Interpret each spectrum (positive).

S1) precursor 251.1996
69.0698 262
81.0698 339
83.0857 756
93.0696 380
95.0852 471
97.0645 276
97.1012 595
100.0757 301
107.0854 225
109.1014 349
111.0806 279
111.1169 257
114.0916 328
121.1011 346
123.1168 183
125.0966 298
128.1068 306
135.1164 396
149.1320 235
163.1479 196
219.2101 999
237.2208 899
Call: Ion formula probably C16H27O2+. Confidence 0.53. Observed at 14.3 min.
Peak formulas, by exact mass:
  69.0698 C5H9+
  81.0698 C6H9+
  83.0857 C6H11+
  93.0696 C7H9+
  95.0852 C7H11+
  97.0645 C6H9O+
  97.1012 C7H13+
  107.0854 C8H11+
  109.1014 C8H13+
  111.0806 C7H11O+
  111.1169 C8H15+
  121.1011 C9H13+
  123.1168 C9H15+
  125.0966 C8H13O+
  135.1164 C10H15+
  149.1320 C11H17+
  163.1479 C12H19+ (loss of C4H8O2)

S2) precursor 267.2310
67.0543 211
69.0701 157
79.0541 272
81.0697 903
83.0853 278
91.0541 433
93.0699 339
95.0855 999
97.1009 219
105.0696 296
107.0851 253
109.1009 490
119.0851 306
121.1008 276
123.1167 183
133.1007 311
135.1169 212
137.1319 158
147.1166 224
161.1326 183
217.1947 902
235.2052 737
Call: Composition C17H31O2+; not identified further. Confidence 1.00. Observed at 13.8 min.
Peak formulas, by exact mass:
  67.0543 C5H7+
  69.0701 C5H9+
  79.0541 C6H7+
  81.0697 C6H9+
  83.0853 C6H11+
  91.0541 C7H7+
  93.0699 C7H9+
  95.0855 C7H11+
  97.1009 C7H13+
  105.0696 C8H9+
  107.0851 C8H11+
  109.1009 C8H13+
  119.0851 C9H11+
  121.1008 C9H13+
  123.1167 C9H15+
  133.1007 C10H13+
  135.1169 C10H15+
  137.1319 C10H17+
  217.1947 C16H25+ (loss of CH6O2)
  235.2052 C16H27O+ (loss of CH4O)

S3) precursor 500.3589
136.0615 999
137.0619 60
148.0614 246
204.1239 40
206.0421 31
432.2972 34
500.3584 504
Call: Small ions: 148.0614 C6H6N5+, 136.0615 C5H6N5+. Commonly read as 136.0615 (protonated adenine), though other structures fit. Tentative formulas, best first: C28H46N5O3+ (score 0.13, explains 82%). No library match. Observed at 14.0 min.

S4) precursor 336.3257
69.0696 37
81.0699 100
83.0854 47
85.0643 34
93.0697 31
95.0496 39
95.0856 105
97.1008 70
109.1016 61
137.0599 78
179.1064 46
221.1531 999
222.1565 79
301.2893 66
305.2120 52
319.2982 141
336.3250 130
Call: Precursor loses NH3 to 319.2982. Small ions: 109.1016 C8H13+, 97.1008 C7H13+, 95.0856 C7H11+, 81.0699 C6H9+. No formula scored well. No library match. Observed at 14.9 min.

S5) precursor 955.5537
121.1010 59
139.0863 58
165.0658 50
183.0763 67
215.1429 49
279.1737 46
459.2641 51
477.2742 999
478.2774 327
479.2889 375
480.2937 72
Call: Small ions: 139.0863 C7H11N2O+, 121.1010 C9H13+. No formula scored well. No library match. Observed at 14.1 min.

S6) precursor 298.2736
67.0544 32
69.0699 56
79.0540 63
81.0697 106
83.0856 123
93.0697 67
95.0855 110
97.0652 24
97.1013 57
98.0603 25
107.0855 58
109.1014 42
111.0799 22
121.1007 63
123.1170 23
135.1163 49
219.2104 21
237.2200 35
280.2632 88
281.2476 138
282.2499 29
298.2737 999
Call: Tentatively the lipid NAE 16:1 (C18H35NO2, [M+H]+). Confidence 0.94. Observed at 13.4 min.
Peak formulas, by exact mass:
  67.0544 C5H7+
  69.0699 C5H9+
  79.0540 C6H7+
  81.0697 C6H9+
  83.0856 C6H11+
  93.0697 C7H9+
  95.0855 C7H11+
  97.0652 C6H9O+
  97.1013 C7H13+
  98.0603 C5H8NO+
  107.0855 C8H11+
  109.1014 C8H13+
  111.0799 C7H11O+
  121.1007 C9H13+
  123.1170 C9H15+
  135.1163 C10H15+
  219.2104 C16H27+ (loss of C2H9NO2)
  280.2632 C18H34NO+ (loss of H2O)
  281.2476 C18H33O2+ (loss of NH3)
  298.2737 precursor

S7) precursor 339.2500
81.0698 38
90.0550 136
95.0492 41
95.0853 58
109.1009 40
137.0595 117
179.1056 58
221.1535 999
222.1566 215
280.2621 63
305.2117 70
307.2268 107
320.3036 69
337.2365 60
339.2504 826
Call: Composition C18H36NaO4+; not identified further. This ion alone may not settle the call. Much of the strong signal is not assigned to this ion. Observed at 14.9 min.

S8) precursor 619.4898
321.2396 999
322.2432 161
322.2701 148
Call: Ion formula probably C36H68NaO6+. Confidence 0.82. Observed at 14.7 min.
Peak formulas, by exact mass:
  321.2396 C18H34NaO3+

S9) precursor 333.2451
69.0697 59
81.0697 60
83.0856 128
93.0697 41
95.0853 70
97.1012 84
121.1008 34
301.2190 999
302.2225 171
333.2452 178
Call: Precursor loses CH4O to 301.2190. Tentative formulas, best first: C18H37O3S+ (score 0.74, explains 88%). If right, neutral C18H36O3S, [M+H]+. If C18H37O3S+: assigned ions: 301.2190 C17H33O2S+, 97.1012 C7H13+, 95.0853 C7H11+, 93.0697 C7H9+, 83.0856 C6H11+, 81.0697 C6H9+, 69.0697 C5H9+. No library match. Observed at 13.6 min.

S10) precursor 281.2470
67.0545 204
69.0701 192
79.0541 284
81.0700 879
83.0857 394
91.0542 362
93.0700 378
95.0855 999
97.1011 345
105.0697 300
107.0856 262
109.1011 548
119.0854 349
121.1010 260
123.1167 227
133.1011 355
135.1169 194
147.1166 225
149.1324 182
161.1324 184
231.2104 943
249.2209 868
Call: Tentatively the lipid FA 17:2 methyl ester (C18H32O2, [M+H]+). Confidence 0.52. Observed at 14.7 min.
Peak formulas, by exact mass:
  67.0545 C5H7+
  69.0701 C5H9+
  79.0541 C6H7+
  81.0700 C6H9+
  83.0857 C6H11+
  91.0542 C7H7+
  93.0700 C7H9+
  95.0855 C7H11+
  97.1011 C7H13+
  105.0697 C8H9+
  107.0856 C8H11+
  109.1011 C8H13+
  119.0854 C9H11+
  121.1010 C9H13+
  123.1167 C9H15+
  133.1011 C10H13+
  135.1169 C10H15+
  147.1166 C11H15+
  149.1324 C11H17+
  231.2104 C17H27+ (loss of CH6O2)
  249.2209 C17H29O+ (loss of CH4O)

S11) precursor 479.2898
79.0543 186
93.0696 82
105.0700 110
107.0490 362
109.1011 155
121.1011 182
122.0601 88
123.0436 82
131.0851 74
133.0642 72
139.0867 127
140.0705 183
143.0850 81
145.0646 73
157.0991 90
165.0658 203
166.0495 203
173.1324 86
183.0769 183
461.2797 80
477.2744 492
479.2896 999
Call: C29H39N2O4+; most likely C29H38N2O4 as [M+H]+. No structure assigned. Confidence 0.99. Observed at 14.0 min.
Ranked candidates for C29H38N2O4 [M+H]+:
  Ikarugamycin, CCC1C(C)CC2C1C=CC1C3CC=CC(=O)NCCCC4NC(=O)C(=C(O)C=CC3CC12)C4=O (0.46)
  pactamide C, CCC1CC2CC3C=CC=CC(=O)NCCCC4NC(=O)C(=C4O)C(=O)C=CC=CCC3C2C1C (0.09)
  something else (0.45)
Peak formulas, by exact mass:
  79.0543 C6H7+
  93.0696 C7H9+
  105.0700 C8H9+
  107.0490 C7H7O+
  109.1011 C8H13+
  121.1011 C9H13+
  122.0601 C7H8NO+
  123.0436 C7H7O2+
  131.0851 C10H11+
  133.0642 C9H9O+
  139.0867 C7H11N2O+
  140.0705 C7H10NO2+
  143.0850 C11H11+
  145.0646 C10H9O+
  165.0658 C8H9N2O2+
  166.0495 C8H8NO3+
  173.1324 C13H17+
  183.0769 C8H11N2O3+
  461.2797 C29H37N2O3+ (loss of H2O)
  479.2896 precursor

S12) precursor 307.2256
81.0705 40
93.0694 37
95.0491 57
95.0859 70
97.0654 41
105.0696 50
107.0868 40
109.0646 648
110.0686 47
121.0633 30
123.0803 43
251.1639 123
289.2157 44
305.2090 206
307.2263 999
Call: C19H31O3+; most likely C19H30O3 as [M+H]+. No structure assigned. Confidence 0.72. Observed at 14.5 min.
Ranked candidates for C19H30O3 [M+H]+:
  9-(3-methyl-5-pentylfuran-2-yl)non-8-enoic acid, CCCCCc1cc(C)c(C=CCCCCCCC(=O)O)o1 (0.13)
  CCC=CC(CC)CC(C)Cc1cc(CC)c(CC(=O)O)o1 (0.08)
  something else (0.79)
Peak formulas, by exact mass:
  81.0705 C6H9+
  93.0694 C7H9+
  95.0491 C6H7O+
  95.0859 C7H11+
  97.0654 C6H9O+
  105.0696 C8H9+
  109.0646 C7H9O+
  123.0803 C8H11O+
  251.1639 C15H23O3+ (loss of C4H8)
  289.2157 C19H29O2+ (loss of H2O)
  307.2263 precursor

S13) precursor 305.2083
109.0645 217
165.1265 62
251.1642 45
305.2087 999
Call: Tentatively the lipid FA 16:2;O methyl ester (C17H30O3, [M+Na]+). This ion alone may not settle the call. Confidence 0.53. Observed at 14.5 min.
Peak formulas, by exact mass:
  109.0645 C7H9O+
  165.1265 C11H17O+
  305.2087 precursor

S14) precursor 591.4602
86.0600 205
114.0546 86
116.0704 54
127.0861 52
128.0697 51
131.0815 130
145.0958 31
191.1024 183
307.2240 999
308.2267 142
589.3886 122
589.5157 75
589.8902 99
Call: Small ions: 131.0815 C5H11N2O2+, 127.0861 C6H11N2O+, 116.0704 C5H10NO2+, 114.0546 C5H8NO2+, 86.0600 C4H8NO+. No formula scored well. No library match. Observed at 14.0 min.

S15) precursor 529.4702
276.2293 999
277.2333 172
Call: Tentatively the lipid FA 16:1 amide (C16H31NO, [2M+Na]+). This ion alone may not settle the call. Confidence 0.69. Observed at 14.2 min.
Peak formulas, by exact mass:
  276.2293 C16H31NNaO+

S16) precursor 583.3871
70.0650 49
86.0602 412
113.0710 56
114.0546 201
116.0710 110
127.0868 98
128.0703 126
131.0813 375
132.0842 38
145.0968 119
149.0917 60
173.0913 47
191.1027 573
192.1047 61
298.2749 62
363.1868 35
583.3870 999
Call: Small ions: 173.0913 C7H13N2O3+, 149.0917 C5H13N2O3+, 145.0968 C6H13N2O2+, 131.0813 C5H11N2O2+, 128.0703 C6H10NO2+, 127.0868 C6H11N2O+, 116.0710 C5H10NO2+, 114.0546 C5H8NO2+, 113.0710 C5H9N2O+, 86.0602 C4H8NO+, 70.0650 C4H8N+. No formula scored well. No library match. Observed at 13.6 min.

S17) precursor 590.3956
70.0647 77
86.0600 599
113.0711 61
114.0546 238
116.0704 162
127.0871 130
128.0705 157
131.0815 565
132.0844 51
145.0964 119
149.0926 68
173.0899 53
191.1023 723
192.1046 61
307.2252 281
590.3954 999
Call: Small ions: 145.0964 C6H13N2O2+, 131.0815 C5H11N2O2+, 128.0705 C6H10NO2+, 116.0704 C5H10NO2+, 114.0546 C5H8NO2+, 113.0711 C5H9N2O+, 86.0600 C4H8NO+, 70.0647 C4H8N+. No formula scored well. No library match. Observed at 14.0 min.

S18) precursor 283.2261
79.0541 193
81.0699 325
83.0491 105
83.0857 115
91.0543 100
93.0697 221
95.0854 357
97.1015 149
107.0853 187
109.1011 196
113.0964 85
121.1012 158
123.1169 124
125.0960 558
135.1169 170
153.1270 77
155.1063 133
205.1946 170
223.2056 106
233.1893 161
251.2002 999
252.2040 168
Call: Tentatively the lipid FA 16:2;O methyl ester (C17H30O3, [M+H]+). Confidence 0.82. Observed at 14.3 min.
Peak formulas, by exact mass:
  79.0541 C6H7+
  81.0699 C6H9+
  83.0491 C5H7O+
  83.0857 C6H11+
  91.0543 C7H7+
  93.0697 C7H9+
  95.0854 C7H11+
  97.1015 C7H13+
  107.0853 C8H11+
  109.1011 C8H13+
  113.0964 C7H13O+
  121.1012 C9H13+
  123.1169 C9H15+
  125.0960 C8H13O+
  135.1169 C10H15+
  153.1270 C10H17O+
  155.1063 C9H15O2+
  205.1946 C15H25+ (loss of C2H6O3)
  223.2056 C15H27O+ (loss of C2H4O2)
  233.1893 C16H25O+ (loss of CH6O2)
  251.2002 C16H27O2+ (loss of CH4O)

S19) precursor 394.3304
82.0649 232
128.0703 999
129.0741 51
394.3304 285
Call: Ion formula probably C24H44NO3+. Confidence 0.74. Observed at 13.6 min.
Peak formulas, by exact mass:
  82.0649 C5H8N+
  128.0703 C6H10NO2+
  394.3304 precursor

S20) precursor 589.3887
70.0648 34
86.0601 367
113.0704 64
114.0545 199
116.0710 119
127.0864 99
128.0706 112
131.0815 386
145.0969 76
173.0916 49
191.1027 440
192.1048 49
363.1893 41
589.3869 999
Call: Small ions: 173.0916 C7H13N2O3+, 145.0969 C6H13N2O2+, 131.0815 C5H11N2O2+, 128.0706 C6H10NO2+, 127.0864 C6H11N2O+, 116.0710 C5H10NO2+, 114.0545 C5H8NO2+, 113.0704 C5H9N2O+, 86.0601 C4H8NO+, 70.0648 C4H8N+. No formula scored well. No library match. Observed at 13.4 min.

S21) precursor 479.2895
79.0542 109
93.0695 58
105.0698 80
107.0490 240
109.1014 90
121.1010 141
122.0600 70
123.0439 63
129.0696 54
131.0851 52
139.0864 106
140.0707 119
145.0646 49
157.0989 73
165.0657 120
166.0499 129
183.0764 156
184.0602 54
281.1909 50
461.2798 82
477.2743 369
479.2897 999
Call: C29H39N2O4+; most likely C29H38N2O4 as [M+H]+. No structure assigned. Confidence 0.99. Observed at 14.4 min.
Ranked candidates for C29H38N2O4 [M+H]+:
  Ikarugamycin, CCC1C(C)CC2C1C=CC1C3CC=CC(=O)NCCCC4NC(=O)C(=C(O)C=CC3CC12)C4=O (0.46)
  pactamide C, CCC1CC2CC3C=CC=CC(=O)NCCCC4NC(=O)C(=C4O)C(=O)C=CC=CCC3C2C1C (0.09)
  something else (0.45)
Peak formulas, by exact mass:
  79.0542 C6H7+
  93.0695 C7H9+
  105.0698 C8H9+
  107.0490 C7H7O+
  109.1014 C8H13+
  121.1010 C9H13+
  122.0600 C7H8NO+
  123.0439 C7H7O2+
  129.0696 C10H9+
  131.0851 C10H11+
  139.0864 C7H11N2O+
  140.0707 C7H10NO2+
  145.0646 C10H9O+
  165.0657 C8H9N2O2+
  166.0499 C8H8NO3+
  183.0764 C8H11N2O3+
  184.0602 C8H10NO4+
  461.2798 C29H37N2O3+ (loss of H2O)
  479.2897 precursor

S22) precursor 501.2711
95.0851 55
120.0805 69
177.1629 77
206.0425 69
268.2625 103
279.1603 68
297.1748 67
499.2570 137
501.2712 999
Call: Composition C29H38N2NaO4+; not identified further. This ion alone may not settle the call. Observed at 14.9 min.

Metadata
Sample origin: Pseudoalteromonas
Mass spectrometer: impact II
Sample: material: bacterial culture from coral isolate; extract: dried (lyophilized) material
